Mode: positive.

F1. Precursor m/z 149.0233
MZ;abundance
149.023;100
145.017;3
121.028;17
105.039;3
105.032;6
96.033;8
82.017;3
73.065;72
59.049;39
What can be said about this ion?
No confident formula. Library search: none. Retention 9.8 min.

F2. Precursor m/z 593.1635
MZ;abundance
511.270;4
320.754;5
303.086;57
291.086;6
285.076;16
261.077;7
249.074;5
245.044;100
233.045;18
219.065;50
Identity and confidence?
No confident formula. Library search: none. Retention 9.8 min.

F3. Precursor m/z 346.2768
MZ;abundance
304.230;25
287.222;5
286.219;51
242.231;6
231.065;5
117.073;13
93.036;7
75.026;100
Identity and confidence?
No confident formula. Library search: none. Retention 9.8 min.

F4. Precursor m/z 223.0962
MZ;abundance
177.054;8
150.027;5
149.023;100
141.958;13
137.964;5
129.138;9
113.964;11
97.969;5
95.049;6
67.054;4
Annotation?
No confident formula. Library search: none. Retention 9.9 min.

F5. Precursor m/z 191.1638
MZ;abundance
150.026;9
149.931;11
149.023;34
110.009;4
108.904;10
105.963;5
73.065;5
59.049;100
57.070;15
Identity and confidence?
By mass alone: 59.049 C3H7O+, 57.070 C4H9+. No confident formula. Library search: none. Retention 9.9 min.

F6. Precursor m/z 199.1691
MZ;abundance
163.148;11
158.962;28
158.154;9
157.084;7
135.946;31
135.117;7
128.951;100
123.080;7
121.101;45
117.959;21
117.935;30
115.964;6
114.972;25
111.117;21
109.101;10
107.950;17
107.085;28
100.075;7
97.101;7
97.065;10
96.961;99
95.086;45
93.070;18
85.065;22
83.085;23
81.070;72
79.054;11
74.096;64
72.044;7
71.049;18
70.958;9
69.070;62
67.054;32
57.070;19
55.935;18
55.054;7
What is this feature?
By mass alone: 111.117 C8H15+, 97.101 C7H13+, 83.085 C6H11+, 69.070 C5H9+, 57.070 C4H9+, 55.054 C4H7+. No confident formula. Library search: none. Retention 9.9 min.

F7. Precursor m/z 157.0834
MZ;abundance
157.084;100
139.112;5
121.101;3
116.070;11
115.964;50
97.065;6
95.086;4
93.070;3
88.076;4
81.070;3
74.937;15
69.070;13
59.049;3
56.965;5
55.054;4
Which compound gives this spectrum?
By mass alone: 116.070 C5H10NO2+, 88.076 C4H10NO+, 59.049 C3H7O+. No confident formula. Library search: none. Retention 9.9 min.

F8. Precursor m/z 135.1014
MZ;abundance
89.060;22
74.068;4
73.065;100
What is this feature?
By mass alone: 89.060 C4H9O2+. No confident formula. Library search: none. Retention 10.0 min.

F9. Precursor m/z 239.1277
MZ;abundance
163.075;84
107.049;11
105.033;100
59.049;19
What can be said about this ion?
By mass alone: 59.049 C3H7O+. No confident formula. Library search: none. Retention 10.0 min.

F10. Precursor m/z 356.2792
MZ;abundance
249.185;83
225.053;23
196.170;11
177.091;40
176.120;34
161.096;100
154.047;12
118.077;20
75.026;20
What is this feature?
No confident formula. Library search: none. Retention 10.0 min.

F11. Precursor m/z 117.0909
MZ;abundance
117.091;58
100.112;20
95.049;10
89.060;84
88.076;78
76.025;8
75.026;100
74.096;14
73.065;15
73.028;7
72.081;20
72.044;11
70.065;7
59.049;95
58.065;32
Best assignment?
Possibly a dimer of the ion at 59.049. By mass alone: 89.060 C4H9O2+, 88.076 C4H10NO+, 73.028 C3H5O2+, 72.081 C4H10N+, 72.044 C3H6NO+, 70.065 C4H8N+, 59.049 C3H7O+, 58.065 C3H8N+. No confident formula. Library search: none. Retention 10.0 min.

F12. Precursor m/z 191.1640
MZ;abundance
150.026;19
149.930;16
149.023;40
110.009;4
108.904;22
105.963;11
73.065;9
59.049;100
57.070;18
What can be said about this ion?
By mass alone: 59.049 C3H7O+, 57.070 C4H9+. No confident formula. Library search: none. Retention 10.0 min.

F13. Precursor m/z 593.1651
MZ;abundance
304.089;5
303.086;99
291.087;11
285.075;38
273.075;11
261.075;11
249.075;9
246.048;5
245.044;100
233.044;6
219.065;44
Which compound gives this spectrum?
No confident formula. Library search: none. Retention 10.1 min.

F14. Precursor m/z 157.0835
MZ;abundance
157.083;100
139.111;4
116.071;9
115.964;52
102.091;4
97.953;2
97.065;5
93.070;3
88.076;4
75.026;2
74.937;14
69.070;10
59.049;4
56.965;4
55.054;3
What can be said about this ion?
By mass alone: 116.071 C5H10NO2+, 88.076 C4H10NO+, 59.049 C3H7O+. No confident formula. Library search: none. Retention 10.1 min.

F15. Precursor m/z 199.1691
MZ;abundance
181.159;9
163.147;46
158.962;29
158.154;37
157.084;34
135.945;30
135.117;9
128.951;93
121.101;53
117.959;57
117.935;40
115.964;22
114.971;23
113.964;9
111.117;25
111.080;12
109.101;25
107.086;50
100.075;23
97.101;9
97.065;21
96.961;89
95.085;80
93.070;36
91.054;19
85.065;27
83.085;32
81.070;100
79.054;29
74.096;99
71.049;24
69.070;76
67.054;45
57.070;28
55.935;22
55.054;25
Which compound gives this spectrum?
By mass alone: 111.117 C8H15+, 97.101 C7H13+, 83.085 C6H11+, 69.070 C5H9+, 57.070 C4H9+, 55.054 C4H7+. No confident formula. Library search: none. Retention 10.1 min.

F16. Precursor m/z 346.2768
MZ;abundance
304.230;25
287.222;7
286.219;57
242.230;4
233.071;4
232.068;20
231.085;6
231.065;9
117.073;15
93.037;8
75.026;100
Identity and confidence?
No confident formula. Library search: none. Retention 10.1 min.

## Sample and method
Organisms in the study include: Bacteria, Fungi
Instrument: Q Exactive Plus
Method: reverse phase LC-MS/MS, Q Exactive Plus
Material: surface swab extract (ethanol) of wetted wood coupon
Extract: ethanol swab extract
Data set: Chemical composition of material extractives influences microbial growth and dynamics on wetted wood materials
